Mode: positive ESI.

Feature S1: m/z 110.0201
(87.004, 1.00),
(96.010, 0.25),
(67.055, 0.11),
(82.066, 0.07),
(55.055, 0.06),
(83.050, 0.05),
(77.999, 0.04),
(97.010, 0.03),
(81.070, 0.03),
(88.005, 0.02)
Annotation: No confident formula. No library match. RT 2.2 min.

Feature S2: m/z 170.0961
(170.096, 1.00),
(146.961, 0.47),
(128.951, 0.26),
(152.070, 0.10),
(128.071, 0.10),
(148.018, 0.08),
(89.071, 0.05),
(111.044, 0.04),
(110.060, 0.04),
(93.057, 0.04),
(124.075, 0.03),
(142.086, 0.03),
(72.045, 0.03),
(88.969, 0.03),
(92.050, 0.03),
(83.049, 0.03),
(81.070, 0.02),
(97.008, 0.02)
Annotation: Best ion formula, uncertain: C12H12N+. RT 2.1 min.

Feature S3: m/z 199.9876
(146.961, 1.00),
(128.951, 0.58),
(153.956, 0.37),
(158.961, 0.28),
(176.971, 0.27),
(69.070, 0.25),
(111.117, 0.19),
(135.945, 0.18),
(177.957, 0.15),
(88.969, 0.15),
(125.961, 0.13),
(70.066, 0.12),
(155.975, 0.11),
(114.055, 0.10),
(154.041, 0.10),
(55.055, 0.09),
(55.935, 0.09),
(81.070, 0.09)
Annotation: No confident formula. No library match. RT 2.2 min.

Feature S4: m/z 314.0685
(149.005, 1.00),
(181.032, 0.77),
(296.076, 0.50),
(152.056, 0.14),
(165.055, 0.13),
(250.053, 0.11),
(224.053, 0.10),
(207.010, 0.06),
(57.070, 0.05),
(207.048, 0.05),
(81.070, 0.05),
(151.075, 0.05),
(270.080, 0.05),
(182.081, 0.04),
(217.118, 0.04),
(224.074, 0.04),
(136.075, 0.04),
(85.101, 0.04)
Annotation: Best ion formula, uncertain: C13H16NO6S+. Estimated probability 0.70. RT 2.1 min.
Peak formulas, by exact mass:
57.070 = C4H9+
81.070 = C6H9+
149.005 = C8H5OS+
151.075 = C9H11O2+
165.055 = C9H9O3+
181.032 = C9H9O2S+
182.081 = C9H12NO3+
207.010 = C10H7O3S+
207.048 = C11H11O2S+
224.074 = C11H14NO2S+
250.053 = C12H12NO3S+
270.080 = C12H16NO4S+

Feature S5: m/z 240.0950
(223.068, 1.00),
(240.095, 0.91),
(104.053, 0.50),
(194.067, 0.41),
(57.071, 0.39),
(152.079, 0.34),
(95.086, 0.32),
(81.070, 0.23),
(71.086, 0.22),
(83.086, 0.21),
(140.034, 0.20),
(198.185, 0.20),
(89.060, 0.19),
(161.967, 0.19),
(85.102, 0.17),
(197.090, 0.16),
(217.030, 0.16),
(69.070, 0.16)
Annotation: Losses from the precursor: NH3 to 223.068, HNCO to 197.090. By mass alone: 89.060 C4H9O2+. No confident formula. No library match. RT 2.1 min.

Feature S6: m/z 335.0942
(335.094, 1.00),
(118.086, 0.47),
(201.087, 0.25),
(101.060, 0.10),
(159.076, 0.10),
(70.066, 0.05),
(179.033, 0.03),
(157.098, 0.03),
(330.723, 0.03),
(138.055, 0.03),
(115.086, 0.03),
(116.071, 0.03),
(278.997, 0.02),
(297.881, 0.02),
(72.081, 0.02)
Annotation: By mass alone: 159.076 C6H11N2O3+, 118.086 C5H12NO2+, 116.071 C5H10NO2+, 115.086 C5H11N2O+, 101.060 C5H9O2+. No confident formula. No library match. RT 2.1 min.

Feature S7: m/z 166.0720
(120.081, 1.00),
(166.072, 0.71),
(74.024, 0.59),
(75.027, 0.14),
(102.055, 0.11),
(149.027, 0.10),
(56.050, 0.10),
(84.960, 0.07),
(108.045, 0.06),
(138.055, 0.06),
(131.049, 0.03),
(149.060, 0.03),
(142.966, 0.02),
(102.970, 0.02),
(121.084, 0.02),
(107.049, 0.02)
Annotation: Best ion formula, uncertain: C6H8N5O+. The call may need more than this one scan. Some main peaks are unassigned, so the spectrum may be mixed. RT 2.1 min.

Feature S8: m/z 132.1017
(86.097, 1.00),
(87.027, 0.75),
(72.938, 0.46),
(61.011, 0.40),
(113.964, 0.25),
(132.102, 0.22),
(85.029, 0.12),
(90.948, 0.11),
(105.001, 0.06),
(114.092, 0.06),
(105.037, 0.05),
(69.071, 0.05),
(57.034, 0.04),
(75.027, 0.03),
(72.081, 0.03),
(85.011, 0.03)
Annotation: Tentatively Leucine, CC(C)CC(N)C(=O)O or a related isomer (C6H13NO2, [M+H]+). Some main peaks are unassigned, so the spectrum may be mixed. RT 2.1 min.

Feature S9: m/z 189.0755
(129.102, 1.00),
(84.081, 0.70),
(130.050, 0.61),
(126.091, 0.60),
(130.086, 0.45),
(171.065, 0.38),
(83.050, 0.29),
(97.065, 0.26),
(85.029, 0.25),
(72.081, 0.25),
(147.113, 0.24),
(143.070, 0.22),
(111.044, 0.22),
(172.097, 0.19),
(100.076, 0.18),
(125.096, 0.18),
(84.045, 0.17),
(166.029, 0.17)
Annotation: Losses from the precursor: H2O to 171.065, CH2O2 to 143.070. By mass alone: 143.070 C7H11O3+, 130.050 C5H8NO3+, 126.091 C7H12NO+, 111.044 C6H7O2+, 97.065 C6H9O+, 85.029 C4H5O2+, 84.081 C5H10N+, 84.045 C4H6NO+, 83.050 C5H7O+. No confident formula. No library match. RT 2.2 min.

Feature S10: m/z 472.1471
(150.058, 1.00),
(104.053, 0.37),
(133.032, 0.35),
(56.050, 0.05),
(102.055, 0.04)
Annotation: Tentative formulas, best first: C17H30NO12S+ (score 0.34, explains 85%). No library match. RT 2.1 min.

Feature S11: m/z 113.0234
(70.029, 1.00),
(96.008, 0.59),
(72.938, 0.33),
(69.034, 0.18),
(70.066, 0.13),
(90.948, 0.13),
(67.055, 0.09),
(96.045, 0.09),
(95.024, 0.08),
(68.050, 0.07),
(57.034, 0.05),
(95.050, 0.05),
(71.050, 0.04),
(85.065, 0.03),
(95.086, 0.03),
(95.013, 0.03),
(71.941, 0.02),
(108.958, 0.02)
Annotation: Losses from the precursor: CO2 to 69.034. No confident formula. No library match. RT 2.1 min.

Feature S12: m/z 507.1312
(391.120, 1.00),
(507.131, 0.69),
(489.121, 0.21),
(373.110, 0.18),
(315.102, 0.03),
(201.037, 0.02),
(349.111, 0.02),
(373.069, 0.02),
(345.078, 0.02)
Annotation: Best ion formula, uncertain: C18H28NaO15+. Estimated probability 0.65. RT 2.1 min.
Peak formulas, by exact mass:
373.110 = C14H22NaO10+
391.120 = C14H24NaO11+
489.121 = C18H26NaO14+
507.131 = C18H28NaO15+ precursor

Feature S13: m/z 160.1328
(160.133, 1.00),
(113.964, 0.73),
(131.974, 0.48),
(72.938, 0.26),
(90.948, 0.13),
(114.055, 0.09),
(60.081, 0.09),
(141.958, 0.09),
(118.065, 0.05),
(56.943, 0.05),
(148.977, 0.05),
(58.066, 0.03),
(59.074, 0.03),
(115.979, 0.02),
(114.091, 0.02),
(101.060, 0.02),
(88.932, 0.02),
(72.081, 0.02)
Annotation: Best ion formula, uncertain: C8H18NO2+. Some main peaks are unassigned, so the spectrum may be mixed. RT 2.2 min.

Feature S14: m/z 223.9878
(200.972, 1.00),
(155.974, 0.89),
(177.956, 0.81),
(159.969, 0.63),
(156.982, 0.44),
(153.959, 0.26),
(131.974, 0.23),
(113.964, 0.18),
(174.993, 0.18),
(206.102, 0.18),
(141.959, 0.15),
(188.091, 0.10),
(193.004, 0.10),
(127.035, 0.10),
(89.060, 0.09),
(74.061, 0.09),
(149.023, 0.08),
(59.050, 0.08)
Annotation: Reads as inorganic or metal-containing ion. Estimated probability 0.80. RT 2.1 min.

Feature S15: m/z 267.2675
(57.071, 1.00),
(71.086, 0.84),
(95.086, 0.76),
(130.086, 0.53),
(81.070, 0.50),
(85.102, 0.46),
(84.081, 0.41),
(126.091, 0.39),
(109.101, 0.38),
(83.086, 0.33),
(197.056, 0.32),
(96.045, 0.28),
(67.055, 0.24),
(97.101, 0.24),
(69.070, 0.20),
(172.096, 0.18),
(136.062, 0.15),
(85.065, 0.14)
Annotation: By mass alone: 109.101 C8H13+, 97.101 C7H13+, 95.086 C7H11+, 85.102 C6H13+, 85.065 C5H9O+, 83.086 C6H11+, 81.070 C6H9+, 69.070 C5H9+. No confident formula. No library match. RT 2.2 min.

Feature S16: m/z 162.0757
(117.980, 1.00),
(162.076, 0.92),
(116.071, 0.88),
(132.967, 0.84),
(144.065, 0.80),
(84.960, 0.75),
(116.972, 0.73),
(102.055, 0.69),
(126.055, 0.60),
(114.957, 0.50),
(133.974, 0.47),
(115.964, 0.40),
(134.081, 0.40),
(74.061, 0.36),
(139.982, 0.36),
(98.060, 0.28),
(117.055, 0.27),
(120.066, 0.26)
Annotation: C6H12NO4+; most likely C6H11NO4 as [M+H]+. No structure assigned. RT 2.2 min.

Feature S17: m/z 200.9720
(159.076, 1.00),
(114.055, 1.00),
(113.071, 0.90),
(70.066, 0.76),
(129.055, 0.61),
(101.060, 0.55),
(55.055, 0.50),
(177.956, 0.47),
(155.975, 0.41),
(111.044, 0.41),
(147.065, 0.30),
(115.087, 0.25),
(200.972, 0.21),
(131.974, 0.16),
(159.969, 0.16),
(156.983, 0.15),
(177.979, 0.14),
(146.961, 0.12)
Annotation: Losses from the precursor: CO2 to 156.983. No confident formula. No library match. RT 2.1 min.

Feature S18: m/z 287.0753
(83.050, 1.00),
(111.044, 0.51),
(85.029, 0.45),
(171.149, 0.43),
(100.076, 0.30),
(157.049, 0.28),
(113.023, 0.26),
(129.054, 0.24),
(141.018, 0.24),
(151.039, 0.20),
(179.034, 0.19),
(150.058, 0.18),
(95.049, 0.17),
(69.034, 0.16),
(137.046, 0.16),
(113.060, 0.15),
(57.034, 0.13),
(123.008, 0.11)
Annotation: Best ion formula, uncertain: C12H15O8+. Estimated probability 0.78. RT 2.1 min.
Peak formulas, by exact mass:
57.034 = C3H5O+
69.034 = C4H5O+
83.050 = C5H7O+
85.029 = C4H5O2+
95.049 = C6H7O+
111.044 = C6H7O2+
113.023 = C5H5O3+
113.060 = C6H9O2+
129.054 = C6H9O3+
141.018 = C6H5O4+
151.039 = C8H7O3+
157.049 = C7H9O4+
179.034 = C9H7O4+

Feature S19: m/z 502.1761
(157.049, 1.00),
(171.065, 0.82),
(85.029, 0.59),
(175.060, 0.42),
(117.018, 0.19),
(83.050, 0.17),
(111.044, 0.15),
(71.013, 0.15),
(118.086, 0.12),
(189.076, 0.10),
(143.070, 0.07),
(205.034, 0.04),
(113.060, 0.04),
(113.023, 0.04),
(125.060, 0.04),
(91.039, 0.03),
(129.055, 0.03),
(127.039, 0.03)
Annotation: Best ion formula, uncertain: C18H32NO15+. Estimated probability 0.54. RT 2.1 min.
Peak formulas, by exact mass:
71.013 = C3H3O2+
83.050 = C5H7O+
85.029 = C4H5O2+
111.044 = C6H7O2+
113.060 = C6H9O2+
117.018 = C4H5O4+
143.070 = C7H11O3+
157.049 = C7H9O4+
171.065 = C8H11O4+
175.060 = C7H11O5+
189.076 = C8H13O5+
205.034 = C7H9O7+

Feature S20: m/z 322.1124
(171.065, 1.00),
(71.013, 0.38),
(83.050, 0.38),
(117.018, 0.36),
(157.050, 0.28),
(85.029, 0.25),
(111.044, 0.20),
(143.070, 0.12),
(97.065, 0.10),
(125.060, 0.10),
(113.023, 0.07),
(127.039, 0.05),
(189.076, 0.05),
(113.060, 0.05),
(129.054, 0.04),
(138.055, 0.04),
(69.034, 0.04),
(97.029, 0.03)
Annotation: C12H20NO9+; most likely C12H16O9 as [M+NH4]+. No structure assigned. Estimated probability 0.82. RT 2.1 min.
Peak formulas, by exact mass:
71.013 = C3H3O2+
83.050 = C5H7O+
85.029 = C4H5O2+
97.065 = C6H9O+
111.044 = C6H7O2+
113.023 = C5H5O3+
113.060 = C6H9O2+
117.018 = C4H5O4+
125.060 = C7H9O2+
127.039 = C6H7O3+
129.054 = C6H9O3+
143.070 = C7H11O3+
157.050 = C7H9O4+
171.065 = C8H11O4+
189.076 = C8H13O5+

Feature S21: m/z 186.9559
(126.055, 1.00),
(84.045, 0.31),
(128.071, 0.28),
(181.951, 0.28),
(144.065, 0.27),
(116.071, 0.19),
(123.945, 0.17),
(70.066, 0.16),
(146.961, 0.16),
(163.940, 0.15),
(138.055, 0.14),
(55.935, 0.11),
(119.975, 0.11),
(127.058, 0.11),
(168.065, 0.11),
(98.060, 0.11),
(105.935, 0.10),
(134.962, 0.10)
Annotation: Likely iron adduct ion: FeC4H5NO4+. Estimated probability 0.87. RT 2.1 min.

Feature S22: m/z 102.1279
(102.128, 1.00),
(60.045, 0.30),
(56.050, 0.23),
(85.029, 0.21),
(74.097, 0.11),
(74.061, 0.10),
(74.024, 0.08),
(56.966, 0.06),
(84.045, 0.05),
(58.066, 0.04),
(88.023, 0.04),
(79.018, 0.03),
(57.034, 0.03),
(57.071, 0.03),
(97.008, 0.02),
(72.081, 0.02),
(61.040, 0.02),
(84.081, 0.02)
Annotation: C6H16N+; most likely C6H15N as [M+H]+. No structure assigned. RT 2.1 min.

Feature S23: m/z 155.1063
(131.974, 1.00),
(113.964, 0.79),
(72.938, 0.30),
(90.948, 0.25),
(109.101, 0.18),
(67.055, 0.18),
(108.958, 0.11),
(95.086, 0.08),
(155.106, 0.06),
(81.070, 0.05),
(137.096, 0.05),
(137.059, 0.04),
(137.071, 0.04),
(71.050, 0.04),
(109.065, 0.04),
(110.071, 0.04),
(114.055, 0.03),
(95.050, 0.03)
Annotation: C9H15O2+; most likely C9H14O2 as [M+H]+. No structure assigned. Some main peaks are unassigned, so the spectrum may be mixed. RT 2.1 min.

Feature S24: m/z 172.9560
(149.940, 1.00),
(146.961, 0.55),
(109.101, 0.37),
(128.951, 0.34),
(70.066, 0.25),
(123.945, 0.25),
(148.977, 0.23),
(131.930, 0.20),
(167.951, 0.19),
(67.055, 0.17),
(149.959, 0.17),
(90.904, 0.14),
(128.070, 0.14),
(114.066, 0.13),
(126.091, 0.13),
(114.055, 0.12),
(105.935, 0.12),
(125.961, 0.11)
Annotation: Reads as inorganic or metal-containing ion. Estimated probability 0.80. RT 2.1 min.

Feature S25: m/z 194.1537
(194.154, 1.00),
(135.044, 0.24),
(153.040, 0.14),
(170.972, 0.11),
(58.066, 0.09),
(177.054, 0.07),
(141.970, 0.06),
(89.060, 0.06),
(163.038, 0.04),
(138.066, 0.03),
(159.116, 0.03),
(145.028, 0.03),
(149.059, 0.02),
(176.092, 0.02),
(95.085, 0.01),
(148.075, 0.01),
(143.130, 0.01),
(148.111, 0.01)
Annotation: Best ion formula, uncertain: C12H20NO+. The call may need more than this one scan. RT 2.1 min.

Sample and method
Organism or sample type: Mus musculus
Sample metadata: treatment: high-fat diet
Dataset: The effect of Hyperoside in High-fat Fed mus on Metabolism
